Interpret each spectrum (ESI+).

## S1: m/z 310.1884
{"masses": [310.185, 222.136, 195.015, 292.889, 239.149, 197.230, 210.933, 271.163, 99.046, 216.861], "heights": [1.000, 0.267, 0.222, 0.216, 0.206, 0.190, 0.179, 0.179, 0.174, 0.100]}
Best ion formula, uncertain: C13H28NO7+. This scan alone may not settle the call. Elutes at 2.2 min.

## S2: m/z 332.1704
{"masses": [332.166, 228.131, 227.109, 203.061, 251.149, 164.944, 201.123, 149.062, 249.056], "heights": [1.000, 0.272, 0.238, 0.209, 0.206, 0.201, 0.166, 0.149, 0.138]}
Best ion formula, uncertain: C13H27NNaO7+. This ion alone may not settle the call. Elutes at 2.2 min.

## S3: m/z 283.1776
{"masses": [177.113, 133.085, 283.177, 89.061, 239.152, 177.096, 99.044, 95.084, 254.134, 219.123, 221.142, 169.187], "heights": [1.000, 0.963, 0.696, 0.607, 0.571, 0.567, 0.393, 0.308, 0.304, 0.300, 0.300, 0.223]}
Tentatively Hexaethylene glycol, OCCOCCOCCOCCOCCOCCO (C12H26O7, [M+H]+). Elutes at 2.1 min.
Structure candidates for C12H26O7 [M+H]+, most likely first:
- 0.61 Hexaethylene glycol, OCCOCCOCCOCCOCCOCCO
- 0.39 other
Peaks:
- 89.061 C4H9O2+
- 95.084 C7H11+
- 99.044 C5H7O2+
- 133.085 C6H13O3+
- 177.113 C8H17O4+
- 219.123 C10H19O5+ (loss of C2H8O2)
- 283.177 C12H27O7+ precursor

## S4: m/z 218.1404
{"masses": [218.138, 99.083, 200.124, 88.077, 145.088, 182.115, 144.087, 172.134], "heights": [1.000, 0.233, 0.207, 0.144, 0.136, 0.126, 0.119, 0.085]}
Best ion formula, uncertain: C10H20NO4+. This scan alone may not settle the call. Elutes at 2.1 min.

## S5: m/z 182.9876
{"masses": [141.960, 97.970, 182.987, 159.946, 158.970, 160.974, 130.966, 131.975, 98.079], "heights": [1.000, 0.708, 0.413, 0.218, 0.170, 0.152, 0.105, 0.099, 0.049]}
Likely inorganic or metal-containing ion. This scan alone may not settle the call. Elutes at 1.7 min.

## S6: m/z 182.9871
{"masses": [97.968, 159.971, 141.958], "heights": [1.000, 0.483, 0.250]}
Probably not a sample metabolite as such: iron adduct ion, FeC5H7N2O2+. Elutes at 2.2 min.

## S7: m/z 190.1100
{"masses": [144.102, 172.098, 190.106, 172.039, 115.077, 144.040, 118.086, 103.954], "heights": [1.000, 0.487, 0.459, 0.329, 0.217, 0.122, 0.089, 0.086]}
Best ion formula, uncertain: C8H16NO4+. Elutes at 2.1 min.
Peaks:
- 115.077 C6H11O2+ (loss of C2H5NO2)
- 118.086 C5H12NO2+ (loss of C3H4O2)
- 144.102 C7H14NO2+ (loss of CH2O2)
- 172.098 C8H14NO3+ (loss of H2O)
- 190.106 C8H16NO4+ precursor

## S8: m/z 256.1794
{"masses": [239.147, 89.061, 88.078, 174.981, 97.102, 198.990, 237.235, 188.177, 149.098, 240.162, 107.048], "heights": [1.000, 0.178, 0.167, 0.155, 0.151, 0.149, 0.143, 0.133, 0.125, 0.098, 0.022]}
Small ions: 97.102 C7H13+. No formula scored well. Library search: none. Elutes at 1.8 min.

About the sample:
Acquired on: maXis
Preparation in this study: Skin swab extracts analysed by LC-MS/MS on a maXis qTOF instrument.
Run type: pooled QC
Study: skin swabs
